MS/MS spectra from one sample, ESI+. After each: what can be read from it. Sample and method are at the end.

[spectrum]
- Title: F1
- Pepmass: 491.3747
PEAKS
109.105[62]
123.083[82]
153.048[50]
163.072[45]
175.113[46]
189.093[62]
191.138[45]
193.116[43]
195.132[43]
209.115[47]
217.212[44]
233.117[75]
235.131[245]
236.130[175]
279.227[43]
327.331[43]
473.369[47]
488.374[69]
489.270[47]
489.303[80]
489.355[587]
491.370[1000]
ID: Best ion formula, uncertain: C30H51O5+. Eluted at 509 s.

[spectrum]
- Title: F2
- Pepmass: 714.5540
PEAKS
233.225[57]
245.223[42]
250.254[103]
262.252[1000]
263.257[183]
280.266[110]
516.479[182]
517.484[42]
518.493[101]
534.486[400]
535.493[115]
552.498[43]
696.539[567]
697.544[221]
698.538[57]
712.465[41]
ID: Tentatively the lipid HexCer 34:2;O3 (C40H75NO9, [M+H]+). Confidence 0.51. Eluted at 513 s.
Peak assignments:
  696.539 = C40H74NO8+ (H2O lost)
  552.498 = C34H66NO4+ (C6H10O5 lost)
  535.493 = C38H63O+ (C2H13NO8 lost)
  534.486 = C34H64NO3+ (C6H12O6 lost)
  518.493 = C34H64NO2+ (C6H12O7 lost)
  516.479 = C34H62NO2+ (C6H14O7 lost)
  280.266 = C18H34NO+
  262.252 = C18H32N+
  250.254 = C17H32N+
  233.225 = C17H29+

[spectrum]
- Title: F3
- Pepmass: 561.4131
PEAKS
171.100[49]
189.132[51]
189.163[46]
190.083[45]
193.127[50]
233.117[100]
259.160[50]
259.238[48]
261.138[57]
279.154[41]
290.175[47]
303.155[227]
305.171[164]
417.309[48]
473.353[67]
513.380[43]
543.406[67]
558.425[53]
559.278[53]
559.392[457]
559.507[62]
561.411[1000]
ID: Neutral losses: H2O to 543.406. Ranked ion formulas (unconfirmed): C29H57N2O8+, score 0.67. If right, neutral C29H56N2O8, [M+H]+. Under C29H57N2O8+: fragments: 543.406 C29H55N2O7+, 303.155 C13H23N2O6+, 290.175 C17H24NO3+, 279.154 C11H23N2O6+, 261.138 C18H17N2+, 259.238 C14H31N2O2+, 233.117 C14H17O3+, 189.163 C14H21+, 171.100 C9H15O3+. Eluted at 519 s.

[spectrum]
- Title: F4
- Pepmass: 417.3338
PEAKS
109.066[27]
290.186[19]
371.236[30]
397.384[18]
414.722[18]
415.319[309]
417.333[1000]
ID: Best ion formula, uncertain: C27H45O3+. A better scan would help confirm this. Eluted at 525 s.

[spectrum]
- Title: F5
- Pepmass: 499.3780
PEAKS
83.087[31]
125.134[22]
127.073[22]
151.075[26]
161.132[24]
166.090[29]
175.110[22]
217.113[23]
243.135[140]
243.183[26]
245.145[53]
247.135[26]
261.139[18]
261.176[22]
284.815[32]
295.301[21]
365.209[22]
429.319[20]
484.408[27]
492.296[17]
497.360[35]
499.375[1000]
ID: Fragments with one fitting formula: 125.134 C9H17+, 83.087 C6H11+. Eluted at 527 s.

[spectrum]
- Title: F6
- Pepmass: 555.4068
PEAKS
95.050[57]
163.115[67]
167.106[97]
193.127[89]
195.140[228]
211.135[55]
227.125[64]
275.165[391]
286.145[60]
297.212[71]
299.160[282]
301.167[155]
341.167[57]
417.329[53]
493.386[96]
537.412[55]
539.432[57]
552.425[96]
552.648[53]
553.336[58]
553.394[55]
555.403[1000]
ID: Best ion formula, uncertain: C33H56NaO5+. This ion alone may not settle the call. Eluted at 528 s.

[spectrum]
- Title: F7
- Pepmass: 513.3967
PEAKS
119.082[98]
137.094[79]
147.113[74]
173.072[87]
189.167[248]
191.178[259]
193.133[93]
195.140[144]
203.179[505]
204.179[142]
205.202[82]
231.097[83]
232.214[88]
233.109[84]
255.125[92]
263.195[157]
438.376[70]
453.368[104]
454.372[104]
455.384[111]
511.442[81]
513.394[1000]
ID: Composition C33H53O4+; not identified further. A better scan would help confirm this. Eluted at 536 s.

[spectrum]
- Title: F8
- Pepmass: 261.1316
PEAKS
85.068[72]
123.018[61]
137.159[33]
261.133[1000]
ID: Best ion formula, uncertain: C10H22NaO6+. This ion alone may not settle the call. Eluted at 539 s.

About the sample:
Acquired on: maXis
Sample metadata: run type: blank; method: C18 reverse phase, ESI positive, maXis
Study: Shiseido skin samples
Accession: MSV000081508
